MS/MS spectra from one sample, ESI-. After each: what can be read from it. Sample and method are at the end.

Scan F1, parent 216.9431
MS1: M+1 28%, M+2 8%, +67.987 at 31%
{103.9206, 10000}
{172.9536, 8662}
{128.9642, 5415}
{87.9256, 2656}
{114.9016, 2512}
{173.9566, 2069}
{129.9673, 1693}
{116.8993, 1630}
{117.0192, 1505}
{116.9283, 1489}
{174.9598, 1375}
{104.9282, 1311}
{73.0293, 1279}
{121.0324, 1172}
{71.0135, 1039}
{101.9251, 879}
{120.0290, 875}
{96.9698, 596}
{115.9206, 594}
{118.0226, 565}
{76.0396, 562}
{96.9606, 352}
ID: Likely inorganic or metal-containing ion. Observed at 3.0 min. CE 40.

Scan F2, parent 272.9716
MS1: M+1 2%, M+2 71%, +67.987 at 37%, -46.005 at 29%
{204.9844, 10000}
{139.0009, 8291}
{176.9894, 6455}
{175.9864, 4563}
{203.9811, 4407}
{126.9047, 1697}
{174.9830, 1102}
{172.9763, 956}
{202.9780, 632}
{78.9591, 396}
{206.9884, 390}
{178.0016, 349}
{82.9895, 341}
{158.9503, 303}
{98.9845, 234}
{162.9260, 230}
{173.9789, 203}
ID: Likely inorganic or metal-containing ion. Observed at 3.0 min. CE 40.

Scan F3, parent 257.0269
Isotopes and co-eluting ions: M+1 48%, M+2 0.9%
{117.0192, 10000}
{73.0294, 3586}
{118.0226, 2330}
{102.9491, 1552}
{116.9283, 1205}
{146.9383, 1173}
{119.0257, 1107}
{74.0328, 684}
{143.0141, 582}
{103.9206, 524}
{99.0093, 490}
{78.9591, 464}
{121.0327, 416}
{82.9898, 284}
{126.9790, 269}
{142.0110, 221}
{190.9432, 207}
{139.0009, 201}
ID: No annotation. Observed at 3.0 min. CE 40.

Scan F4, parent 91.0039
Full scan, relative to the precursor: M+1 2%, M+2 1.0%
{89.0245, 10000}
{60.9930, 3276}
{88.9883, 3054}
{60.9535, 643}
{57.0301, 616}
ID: Losses from the precursor: CH2O to 60.9930. Observed at 3.0 min. CE 40.

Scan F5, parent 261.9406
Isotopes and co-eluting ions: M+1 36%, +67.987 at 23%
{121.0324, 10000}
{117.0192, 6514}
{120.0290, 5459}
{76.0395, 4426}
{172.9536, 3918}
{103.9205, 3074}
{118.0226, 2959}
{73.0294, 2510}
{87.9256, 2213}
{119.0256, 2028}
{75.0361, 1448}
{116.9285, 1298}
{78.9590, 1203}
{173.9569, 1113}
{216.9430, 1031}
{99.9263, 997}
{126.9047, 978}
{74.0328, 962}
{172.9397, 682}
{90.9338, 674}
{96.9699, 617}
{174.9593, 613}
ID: Unassigned. Observed at 3.0 min. CE 40.

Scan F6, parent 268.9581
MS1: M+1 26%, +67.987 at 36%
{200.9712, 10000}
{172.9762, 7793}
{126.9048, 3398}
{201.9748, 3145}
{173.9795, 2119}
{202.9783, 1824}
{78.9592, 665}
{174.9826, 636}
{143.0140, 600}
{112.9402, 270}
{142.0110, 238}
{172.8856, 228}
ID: Likely inorganic or metal-containing ion. Observed at 3.0 min. CE 40.

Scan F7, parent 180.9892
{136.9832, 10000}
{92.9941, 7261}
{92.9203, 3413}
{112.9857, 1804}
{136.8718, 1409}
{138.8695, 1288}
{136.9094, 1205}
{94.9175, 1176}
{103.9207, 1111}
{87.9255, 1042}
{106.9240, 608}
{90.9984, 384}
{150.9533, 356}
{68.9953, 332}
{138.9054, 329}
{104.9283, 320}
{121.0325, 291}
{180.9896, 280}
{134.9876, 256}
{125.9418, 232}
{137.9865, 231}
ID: Likely inorganic or metal-containing ion. The spectrum may be mixed. Observed at 3.0 min. CE 40.

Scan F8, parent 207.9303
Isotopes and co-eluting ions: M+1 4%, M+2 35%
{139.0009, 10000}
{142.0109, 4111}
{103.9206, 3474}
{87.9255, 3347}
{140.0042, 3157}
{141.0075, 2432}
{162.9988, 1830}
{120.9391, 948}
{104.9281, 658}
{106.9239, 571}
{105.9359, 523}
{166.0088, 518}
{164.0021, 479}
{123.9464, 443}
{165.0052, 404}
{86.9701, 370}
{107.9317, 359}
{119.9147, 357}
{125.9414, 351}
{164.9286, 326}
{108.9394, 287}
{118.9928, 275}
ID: Likely inorganic or metal-containing ion. A better scan would help confirm this. Observed at 3.0 min. CE 40.

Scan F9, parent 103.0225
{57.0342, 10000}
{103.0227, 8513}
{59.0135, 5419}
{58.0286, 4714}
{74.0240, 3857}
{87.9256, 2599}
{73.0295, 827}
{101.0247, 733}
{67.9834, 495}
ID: Unassigned. The spectrum may be mixed. Observed at 2.9 min. CE 40.

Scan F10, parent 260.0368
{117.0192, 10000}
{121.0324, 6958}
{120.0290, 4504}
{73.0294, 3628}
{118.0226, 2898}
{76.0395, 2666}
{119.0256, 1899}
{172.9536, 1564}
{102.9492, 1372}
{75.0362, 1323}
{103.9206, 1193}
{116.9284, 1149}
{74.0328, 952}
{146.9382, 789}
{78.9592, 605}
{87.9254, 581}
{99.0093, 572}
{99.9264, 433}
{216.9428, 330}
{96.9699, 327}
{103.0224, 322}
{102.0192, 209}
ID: Unknown. Observed at 3.0 min. CE 40.

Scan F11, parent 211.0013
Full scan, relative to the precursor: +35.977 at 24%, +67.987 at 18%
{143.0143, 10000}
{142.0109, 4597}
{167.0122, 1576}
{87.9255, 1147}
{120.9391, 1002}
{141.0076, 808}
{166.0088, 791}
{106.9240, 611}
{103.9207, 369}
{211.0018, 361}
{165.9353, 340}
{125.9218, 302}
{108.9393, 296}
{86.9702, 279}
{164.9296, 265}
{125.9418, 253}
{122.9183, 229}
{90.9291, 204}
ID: Reads as iron adduct ion (FeC3H11N2O5-). Observed at 3.0 min. CE 40.

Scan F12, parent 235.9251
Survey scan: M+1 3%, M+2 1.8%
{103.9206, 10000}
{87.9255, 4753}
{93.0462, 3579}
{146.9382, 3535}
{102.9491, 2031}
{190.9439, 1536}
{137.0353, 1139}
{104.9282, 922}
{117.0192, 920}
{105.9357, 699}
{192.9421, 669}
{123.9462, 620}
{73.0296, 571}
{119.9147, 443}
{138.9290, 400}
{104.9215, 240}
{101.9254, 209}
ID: Likely inorganic or metal-containing ion. Observed at 3.0 min. CE 40.

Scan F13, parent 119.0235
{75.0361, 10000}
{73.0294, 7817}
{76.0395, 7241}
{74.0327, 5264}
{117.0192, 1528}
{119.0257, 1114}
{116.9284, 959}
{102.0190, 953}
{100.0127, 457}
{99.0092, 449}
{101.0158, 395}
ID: Unassigned. Observed at 3.0 min. CE 40.

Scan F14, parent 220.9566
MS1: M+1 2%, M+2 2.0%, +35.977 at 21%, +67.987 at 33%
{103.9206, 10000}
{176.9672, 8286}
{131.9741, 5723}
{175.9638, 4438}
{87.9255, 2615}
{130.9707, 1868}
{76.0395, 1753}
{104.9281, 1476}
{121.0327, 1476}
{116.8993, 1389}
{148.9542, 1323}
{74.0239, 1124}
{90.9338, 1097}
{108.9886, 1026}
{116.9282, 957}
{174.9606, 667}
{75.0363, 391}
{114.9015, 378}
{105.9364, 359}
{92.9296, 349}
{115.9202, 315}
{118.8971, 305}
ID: Likely inorganic or metal-containing ion. Observed at 3.0 min. CE 40.

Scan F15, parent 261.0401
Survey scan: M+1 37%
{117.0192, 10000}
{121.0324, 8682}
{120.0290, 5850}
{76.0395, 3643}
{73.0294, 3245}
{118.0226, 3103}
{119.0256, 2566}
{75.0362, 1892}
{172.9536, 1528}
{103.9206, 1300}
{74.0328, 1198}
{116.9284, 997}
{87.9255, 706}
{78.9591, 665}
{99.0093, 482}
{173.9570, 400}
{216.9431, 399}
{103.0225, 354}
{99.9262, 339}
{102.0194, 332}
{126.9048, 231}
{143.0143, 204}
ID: Unknown. Observed at 3.0 min. CE 40.

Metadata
Sample origin: Caenorhabditis elegans
Preparation in this study: Pooled samples resuspended in 120 uL water; HSS T3 UPLC, water/acetonitrile with 0.1% formic acid gradient; Q Exactive Orbitrap, positive and negative, 70-1000 m/z, data-dependent MS/MS.
Run details: treatment: heat shock; method: negative mode; fraction: 4-4.5 min; fractionation: fraction 4-4.5 min
Dataset: Heatshock response of C. elegans using IROA (II)
Accession: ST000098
